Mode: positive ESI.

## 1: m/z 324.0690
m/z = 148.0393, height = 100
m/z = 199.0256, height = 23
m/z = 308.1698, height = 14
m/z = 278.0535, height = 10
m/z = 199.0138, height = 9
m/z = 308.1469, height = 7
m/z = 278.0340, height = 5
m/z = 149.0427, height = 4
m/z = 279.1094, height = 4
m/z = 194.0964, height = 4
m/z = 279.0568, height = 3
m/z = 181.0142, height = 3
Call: Ion C12H15NNaO8+, likely [M+Na]+ of C12H15NO8; structure open. CE 35.
Peak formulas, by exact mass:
- 148.0393: C8H6NO2+

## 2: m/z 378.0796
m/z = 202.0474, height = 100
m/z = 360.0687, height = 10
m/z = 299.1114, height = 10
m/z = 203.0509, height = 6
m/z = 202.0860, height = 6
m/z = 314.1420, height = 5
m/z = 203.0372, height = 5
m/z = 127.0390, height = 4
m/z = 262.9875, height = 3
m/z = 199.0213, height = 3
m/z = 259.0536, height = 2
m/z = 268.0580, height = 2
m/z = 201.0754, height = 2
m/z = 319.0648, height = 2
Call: Ion C15H17NNaO9+, likely [M+Na]+ of C15H17NO9; structure open. CE 35.
Peak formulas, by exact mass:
- 360.0687: C15H15NNaO8+ loss of H2O
- 202.0860: C12H12NO2+
- 202.0474: C9H9NNaO3+
- 127.0390: C6H7O3+

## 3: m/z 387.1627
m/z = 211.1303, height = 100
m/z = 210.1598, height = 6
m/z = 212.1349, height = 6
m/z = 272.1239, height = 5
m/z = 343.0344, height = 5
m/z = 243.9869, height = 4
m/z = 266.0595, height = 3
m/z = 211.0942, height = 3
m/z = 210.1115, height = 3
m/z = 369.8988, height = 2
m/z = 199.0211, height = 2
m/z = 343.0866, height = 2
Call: Ion formula probably C16H28NaO9+. CE 35.
Peak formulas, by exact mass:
- 211.1303: C10H20NaO3+

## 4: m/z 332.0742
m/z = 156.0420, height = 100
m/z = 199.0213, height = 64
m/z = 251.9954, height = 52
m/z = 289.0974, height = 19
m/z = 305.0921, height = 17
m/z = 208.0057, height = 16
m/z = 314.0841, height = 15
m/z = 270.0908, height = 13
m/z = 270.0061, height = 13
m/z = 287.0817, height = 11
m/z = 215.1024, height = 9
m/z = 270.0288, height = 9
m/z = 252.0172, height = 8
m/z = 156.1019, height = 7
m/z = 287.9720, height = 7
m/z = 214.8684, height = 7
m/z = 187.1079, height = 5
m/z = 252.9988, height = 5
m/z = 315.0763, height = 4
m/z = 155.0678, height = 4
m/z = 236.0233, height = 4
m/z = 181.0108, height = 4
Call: Ion C14H15NNaO7+, likely [M+Na]+ of C14H15NO7; structure open. CE 35.
Ranked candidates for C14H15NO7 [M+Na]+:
- Indoxyl-beta-glucuronide, O=C(O)C1OC(Oc2c[nH]c3ccccc23)C(O)C(O)C1O 40%
- none of these 60%
Peak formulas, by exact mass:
- 199.0213: C6H8NaO6+
- 156.0420: C8H7NNaO+

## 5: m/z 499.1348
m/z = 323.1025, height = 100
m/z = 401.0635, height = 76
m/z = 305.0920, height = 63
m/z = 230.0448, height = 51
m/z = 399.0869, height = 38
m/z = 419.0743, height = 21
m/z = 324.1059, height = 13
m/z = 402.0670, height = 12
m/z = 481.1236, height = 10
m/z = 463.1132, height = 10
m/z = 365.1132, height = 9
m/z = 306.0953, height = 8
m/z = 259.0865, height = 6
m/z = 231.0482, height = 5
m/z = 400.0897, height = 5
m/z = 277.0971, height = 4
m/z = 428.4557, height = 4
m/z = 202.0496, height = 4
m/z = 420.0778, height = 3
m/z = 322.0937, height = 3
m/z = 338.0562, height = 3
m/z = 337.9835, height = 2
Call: Ion formula probably C24H23N2O10+. CE 35.
Peak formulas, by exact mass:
- 481.1236: C24H21N2O9+ loss of H2O
- 463.1132: C24H19N2O8+ loss of 2 H2O
- 365.1132: C20H17N2O5+
- 323.1025: C18H15N2O4+
- 305.0920: C18H13N2O3+
- 259.0865: C17H11N2O+
- 230.0448: C12H8NO4+

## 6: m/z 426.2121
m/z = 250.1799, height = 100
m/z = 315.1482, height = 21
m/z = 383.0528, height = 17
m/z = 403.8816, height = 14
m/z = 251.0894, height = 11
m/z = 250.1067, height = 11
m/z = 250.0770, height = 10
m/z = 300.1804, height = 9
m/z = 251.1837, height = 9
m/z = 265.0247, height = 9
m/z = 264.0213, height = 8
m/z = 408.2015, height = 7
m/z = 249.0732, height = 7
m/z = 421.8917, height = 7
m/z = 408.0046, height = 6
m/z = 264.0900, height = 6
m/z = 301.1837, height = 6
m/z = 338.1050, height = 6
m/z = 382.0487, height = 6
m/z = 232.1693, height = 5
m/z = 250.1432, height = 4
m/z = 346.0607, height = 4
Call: Ion formula probably C21H32NO8+. CE 35.
Peak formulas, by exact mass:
- 408.2015: C21H30NO7+ loss of H2O
- 300.1804: C15H26NO5+
- 251.0894: C13H15O5+
- 250.1799: C15H24NO2+
- 250.1432: C14H20NO3+
- 250.1067: C13H16NO4+
- 232.1693: C15H22NO+

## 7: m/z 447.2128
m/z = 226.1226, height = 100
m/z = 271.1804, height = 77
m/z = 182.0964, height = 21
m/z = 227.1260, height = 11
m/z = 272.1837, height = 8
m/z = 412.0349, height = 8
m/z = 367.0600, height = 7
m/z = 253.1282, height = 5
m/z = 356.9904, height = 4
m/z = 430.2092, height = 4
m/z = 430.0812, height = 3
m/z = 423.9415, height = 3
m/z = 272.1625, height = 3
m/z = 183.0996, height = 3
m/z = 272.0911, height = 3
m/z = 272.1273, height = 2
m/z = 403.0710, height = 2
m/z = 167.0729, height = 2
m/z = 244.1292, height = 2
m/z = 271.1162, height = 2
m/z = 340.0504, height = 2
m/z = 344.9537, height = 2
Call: Ion formula probably C23H31N2O7+. CE 35.
Ranked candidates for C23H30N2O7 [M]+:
- CC(OCC[N+](C)(C)C1OC(C(=O)[O-])C(O)C(O)C1O)(c1ccccc1)c1ccccn1 22%
- none of these 78%
Peak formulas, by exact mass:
- 271.1804: C17H23N2O+
- 253.1282: C10H21O7+
- 226.1226: C15H16NO+
- 182.0964: C13H12N+

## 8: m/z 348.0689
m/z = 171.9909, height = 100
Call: Ion formula probably C14H15NNaO8+. A better scan would help confirm this. Much of the strong signal is not assigned to this ion. CE 35.

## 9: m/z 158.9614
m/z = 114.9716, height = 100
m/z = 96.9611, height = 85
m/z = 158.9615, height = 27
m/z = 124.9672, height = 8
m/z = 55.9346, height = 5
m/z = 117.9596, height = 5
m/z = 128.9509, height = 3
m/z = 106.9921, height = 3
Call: Likely inorganic or metal-containing ion. CE 35.

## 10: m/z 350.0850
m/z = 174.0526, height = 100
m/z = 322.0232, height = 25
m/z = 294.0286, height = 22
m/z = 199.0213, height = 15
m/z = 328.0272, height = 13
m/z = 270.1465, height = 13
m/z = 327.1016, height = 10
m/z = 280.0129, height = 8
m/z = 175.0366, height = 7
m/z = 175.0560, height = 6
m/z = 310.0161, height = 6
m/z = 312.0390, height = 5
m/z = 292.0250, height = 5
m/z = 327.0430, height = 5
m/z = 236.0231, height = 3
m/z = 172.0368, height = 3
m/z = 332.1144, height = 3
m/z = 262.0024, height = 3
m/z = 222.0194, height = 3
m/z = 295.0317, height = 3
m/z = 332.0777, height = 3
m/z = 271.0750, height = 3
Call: Tentatively Acetaminophen glucuronide, CC(=O)Nc1ccc(OC2OC(C(=O)O)C(O)C(O)C2O)cc1 or a related isomer (C14H17NO8, [M+Na]+). CE 35.
Ranked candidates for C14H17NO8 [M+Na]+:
- Acetaminophen glucuronide, CC(=O)Nc1ccc(OC2OC(C(=O)O)C(O)C(O)C2O)cc1 56%
- CC(=O)Nc1ccccc1OC1OC(C(=O)O)C(O)C(O)C1O 4%
- none of these 40%
Peak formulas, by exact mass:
- 199.0213: C6H8NaO6+
- 175.0366: C8H8NaO3+
- 174.0526: C8H9NNaO2+

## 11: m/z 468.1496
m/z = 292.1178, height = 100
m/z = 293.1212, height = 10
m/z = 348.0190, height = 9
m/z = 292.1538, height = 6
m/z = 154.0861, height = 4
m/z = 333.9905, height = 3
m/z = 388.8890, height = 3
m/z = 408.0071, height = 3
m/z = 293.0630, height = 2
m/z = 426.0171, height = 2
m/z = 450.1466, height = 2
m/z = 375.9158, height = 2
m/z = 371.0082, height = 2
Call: Ion formula probably C21H26NO11+. CE 35.
Peak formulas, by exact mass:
- 292.1538: C16H22NO4+
- 292.1178: C15H18NO5+

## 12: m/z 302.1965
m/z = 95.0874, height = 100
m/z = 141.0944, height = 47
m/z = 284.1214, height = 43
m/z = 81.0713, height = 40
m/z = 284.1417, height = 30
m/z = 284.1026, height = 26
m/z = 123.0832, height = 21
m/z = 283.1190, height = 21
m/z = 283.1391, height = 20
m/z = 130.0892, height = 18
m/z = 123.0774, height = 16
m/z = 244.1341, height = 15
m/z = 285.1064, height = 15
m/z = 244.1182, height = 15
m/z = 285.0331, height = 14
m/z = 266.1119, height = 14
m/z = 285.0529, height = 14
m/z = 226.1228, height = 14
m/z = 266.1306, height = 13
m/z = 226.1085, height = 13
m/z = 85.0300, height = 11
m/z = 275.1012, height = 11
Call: Composition C15H28NO5+; not identified further. A better scan would help confirm this. Much of the strong signal is not assigned to this ion. CE 35.

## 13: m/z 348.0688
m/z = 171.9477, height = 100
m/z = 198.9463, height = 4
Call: Likely inorganic or metal-containing ion. CE 35.

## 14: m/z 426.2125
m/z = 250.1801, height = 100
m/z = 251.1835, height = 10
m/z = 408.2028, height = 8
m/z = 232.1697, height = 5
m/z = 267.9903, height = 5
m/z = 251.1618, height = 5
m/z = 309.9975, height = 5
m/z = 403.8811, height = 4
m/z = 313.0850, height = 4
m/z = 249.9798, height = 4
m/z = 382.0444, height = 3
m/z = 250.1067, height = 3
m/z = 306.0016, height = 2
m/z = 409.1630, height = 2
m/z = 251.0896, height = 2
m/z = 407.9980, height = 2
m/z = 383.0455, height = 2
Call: Ion formula probably C21H32NO8+. CE 35.
Ranked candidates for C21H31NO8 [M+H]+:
- O-Desmethyltramadol glucuronide, CN(C)CC1CCCCC1(O)c1cccc(OC2OC(C(=O)O)C(O)C(O)C2O)c1 16%
- CNCC(c1ccc(OC2OC(C(=O)O)C(O)C(O)C2O)cc1)C1(O)CCCCC1 8%
- none of these 76%
Peak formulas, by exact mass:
- 408.2028: C21H30NO7+ loss of H2O
- 251.1618: C15H23O3+
- 250.1801: C15H24NO2+
- 232.1697: C15H22NO+

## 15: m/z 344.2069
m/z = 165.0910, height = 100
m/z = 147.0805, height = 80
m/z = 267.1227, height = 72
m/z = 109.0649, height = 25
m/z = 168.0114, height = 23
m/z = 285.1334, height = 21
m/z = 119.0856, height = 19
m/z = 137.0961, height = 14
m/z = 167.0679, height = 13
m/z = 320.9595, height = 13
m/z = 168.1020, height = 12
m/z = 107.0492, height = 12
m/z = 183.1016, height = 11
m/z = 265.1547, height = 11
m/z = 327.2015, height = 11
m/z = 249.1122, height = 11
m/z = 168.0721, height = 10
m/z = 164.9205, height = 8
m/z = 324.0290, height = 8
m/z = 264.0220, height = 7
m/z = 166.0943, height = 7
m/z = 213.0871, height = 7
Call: Ion formula probably C17H30NO6+. CE 35.
Peak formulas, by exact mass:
- 285.1334: C14H21O6+ loss of C3H9N
- 267.1227: C14H19O5+ loss of C3H11NO
- 249.1122: C14H17O4+ loss of C3H13NO2
- 183.1016: C10H15O3+
- 168.1020: C9H14NO2+
- 165.0910: C10H13O2+
- 147.0805: C10H11O+
- 137.0961: C9H13O+
- 119.0856: C9H11+
- 109.0649: C7H9O+
- 107.0492: C7H7O+
